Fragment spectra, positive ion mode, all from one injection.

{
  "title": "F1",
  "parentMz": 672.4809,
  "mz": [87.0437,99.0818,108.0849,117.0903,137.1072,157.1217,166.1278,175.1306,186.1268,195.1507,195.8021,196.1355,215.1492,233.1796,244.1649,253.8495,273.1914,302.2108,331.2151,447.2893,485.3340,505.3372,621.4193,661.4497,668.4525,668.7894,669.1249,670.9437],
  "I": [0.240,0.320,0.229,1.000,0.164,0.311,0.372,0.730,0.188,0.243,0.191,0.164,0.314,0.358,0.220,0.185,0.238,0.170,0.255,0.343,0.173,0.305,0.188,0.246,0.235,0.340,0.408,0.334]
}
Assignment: Low-mass fragments fit 157.1217 C9H17O2+, 137.1072 C8H13N2+, 87.0437 C4H7O2+. Retention 9.7 min.

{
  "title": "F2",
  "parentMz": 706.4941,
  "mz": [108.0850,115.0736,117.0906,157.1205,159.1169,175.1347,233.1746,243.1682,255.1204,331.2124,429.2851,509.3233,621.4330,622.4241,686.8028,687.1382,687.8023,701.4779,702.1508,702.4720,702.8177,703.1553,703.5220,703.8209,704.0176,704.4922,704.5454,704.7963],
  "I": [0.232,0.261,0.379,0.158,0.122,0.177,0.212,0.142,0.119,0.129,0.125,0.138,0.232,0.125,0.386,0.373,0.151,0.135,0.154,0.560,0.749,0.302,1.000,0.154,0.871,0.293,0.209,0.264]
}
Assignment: Low-mass fragments fit 159.1169 C12H15+, 117.0906 C6H13O2+. Retention 9.8 min.

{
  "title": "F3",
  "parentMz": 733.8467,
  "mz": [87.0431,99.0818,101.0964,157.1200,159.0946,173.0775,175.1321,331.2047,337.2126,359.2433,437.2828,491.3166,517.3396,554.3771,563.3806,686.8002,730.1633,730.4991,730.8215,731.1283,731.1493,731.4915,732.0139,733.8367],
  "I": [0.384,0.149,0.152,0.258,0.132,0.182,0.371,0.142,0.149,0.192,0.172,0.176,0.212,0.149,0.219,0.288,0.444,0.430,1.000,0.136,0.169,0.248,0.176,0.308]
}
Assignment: Low-mass fragments fit 101.0964 C6H13O+, 87.0431 C4H7O2+. Retention 9.8 min.

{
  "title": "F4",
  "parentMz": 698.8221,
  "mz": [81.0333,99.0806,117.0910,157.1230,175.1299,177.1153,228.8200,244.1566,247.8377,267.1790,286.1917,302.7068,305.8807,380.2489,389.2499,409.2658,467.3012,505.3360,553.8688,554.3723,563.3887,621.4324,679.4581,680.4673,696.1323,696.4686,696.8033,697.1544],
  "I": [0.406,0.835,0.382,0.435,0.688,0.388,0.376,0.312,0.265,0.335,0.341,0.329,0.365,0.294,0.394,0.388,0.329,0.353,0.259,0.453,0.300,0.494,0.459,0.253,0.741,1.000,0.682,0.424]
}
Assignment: Low-mass fragments fit 117.0910 C6H13O2+, 99.0806 C6H11O+, 81.0333 C5H5O+. Retention 9.9 min.

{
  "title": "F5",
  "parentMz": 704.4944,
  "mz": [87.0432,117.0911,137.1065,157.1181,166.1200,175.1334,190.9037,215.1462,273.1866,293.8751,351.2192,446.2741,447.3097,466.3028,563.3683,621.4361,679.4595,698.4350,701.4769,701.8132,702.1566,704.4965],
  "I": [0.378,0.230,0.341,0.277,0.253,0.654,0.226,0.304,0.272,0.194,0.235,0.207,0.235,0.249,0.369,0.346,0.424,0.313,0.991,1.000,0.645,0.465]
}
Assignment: Low-mass fragments fit 137.1065 C8H13N2+, 117.0911 C6H13O2+, 87.0432 C4H7O2+. Retention 9.9 min.

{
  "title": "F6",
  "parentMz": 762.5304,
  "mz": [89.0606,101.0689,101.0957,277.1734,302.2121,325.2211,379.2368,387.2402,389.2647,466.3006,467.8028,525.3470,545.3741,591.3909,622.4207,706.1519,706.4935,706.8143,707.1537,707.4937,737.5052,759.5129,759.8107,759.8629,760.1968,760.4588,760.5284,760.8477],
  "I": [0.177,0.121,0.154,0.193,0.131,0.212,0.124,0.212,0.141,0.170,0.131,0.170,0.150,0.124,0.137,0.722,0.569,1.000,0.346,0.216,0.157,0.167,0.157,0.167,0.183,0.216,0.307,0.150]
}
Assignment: Ion formula probably C40H77NO10P+. This scan alone may not settle the call. Much of the strong signal is not assigned to this ion. Retention 10.0 min.

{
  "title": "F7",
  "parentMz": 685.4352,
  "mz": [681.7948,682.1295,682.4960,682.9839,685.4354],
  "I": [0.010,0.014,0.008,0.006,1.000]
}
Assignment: The ion is C42H63NaO4P+. This ion alone may not settle the call. Retention 10.1 min.

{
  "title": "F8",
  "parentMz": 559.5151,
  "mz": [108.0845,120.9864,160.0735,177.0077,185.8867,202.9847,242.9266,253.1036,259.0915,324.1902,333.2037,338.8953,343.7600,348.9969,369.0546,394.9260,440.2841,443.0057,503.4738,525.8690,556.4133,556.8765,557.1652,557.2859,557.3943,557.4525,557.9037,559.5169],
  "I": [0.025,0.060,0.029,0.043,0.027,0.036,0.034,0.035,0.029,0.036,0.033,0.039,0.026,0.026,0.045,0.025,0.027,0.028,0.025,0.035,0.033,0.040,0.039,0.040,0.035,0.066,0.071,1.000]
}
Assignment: Ion formula probably C34H68N2NaO2+. This ion alone may not settle the call. Retention 10.3 min.

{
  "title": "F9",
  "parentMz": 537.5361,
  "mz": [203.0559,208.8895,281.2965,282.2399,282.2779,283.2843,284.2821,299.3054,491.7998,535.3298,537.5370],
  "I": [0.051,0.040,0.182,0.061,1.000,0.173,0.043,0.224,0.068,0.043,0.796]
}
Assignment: [M+H]+ of C34H68N2O2; a weak lead is N-[2-(hexadecanoylamino)ethyl]hexadecanamide, CCCCCCCCCCCCCCCC(=O)NCCNC(=O)CCCCCCCCCCCCCCC or something close to it. Confidence 0.67. Retention 10.3 min.
Assigned peaks: 537.5370 = precursor | 299.3054 = C18H39N2O+ | 282.2779 = C18H36NO+
Chance of each structure for C34H68N2O2 [M+H]+: N-[2-(hexadecanoylamino)ethyl]hexadecanamide, CCCCCCCCCCCCCCCC(=O)NCCNC(=O)CCCCCCCCCCCCCCC (0.67) | not listed (0.33)
